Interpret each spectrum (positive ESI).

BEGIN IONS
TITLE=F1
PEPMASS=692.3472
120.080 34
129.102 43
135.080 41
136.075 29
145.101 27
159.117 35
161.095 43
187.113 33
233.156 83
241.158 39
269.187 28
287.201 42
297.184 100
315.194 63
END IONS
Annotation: Ion formula C32H54NO15+; adduct and structure open. A better scan would help confirm this. Elutes at 6.1 min.

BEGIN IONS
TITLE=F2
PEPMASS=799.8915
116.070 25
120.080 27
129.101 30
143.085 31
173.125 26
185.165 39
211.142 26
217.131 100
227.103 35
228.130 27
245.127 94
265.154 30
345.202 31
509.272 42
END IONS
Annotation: Small ions: 143.085 C11H11+, 116.070 C5H10NO2+. Elutes at 6.2 min.

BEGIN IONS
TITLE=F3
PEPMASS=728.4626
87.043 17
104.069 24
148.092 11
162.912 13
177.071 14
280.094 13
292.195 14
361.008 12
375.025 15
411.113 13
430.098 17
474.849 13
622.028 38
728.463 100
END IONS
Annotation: Small ions: 87.043 C4H7O2+. Elutes at 9.5 min.

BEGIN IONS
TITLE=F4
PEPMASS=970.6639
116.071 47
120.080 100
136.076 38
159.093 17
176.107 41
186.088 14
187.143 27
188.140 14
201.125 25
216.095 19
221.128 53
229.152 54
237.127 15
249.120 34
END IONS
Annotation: Small ions: 136.076 C8H10NO+, 116.071 C5H10NO2+. Often a marker: 136.076 (tyrosine immonium); isomers are possible. Elutes at 6.8 min.

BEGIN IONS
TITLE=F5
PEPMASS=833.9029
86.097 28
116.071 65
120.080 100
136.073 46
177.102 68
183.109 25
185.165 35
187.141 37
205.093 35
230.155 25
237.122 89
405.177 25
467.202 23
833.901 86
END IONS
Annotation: Small ions: 116.071 C5H10NO2+, 86.097 C5H12N+. Often a marker: 86.097 (leucine or isoleucine immonium); isomers are possible. Elutes at 6.7 min.

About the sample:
Sample origin: Solanum tuberosum
Acquired on: maXis Impact
Sample metadata: strain: All Blue; material: potato tuber; method: C18 reversed-phase, positive polarity, maXis Impact; treatment: Baked; flesh color: Purple
Project: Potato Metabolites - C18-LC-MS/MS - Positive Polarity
Tags: Potato metabolites
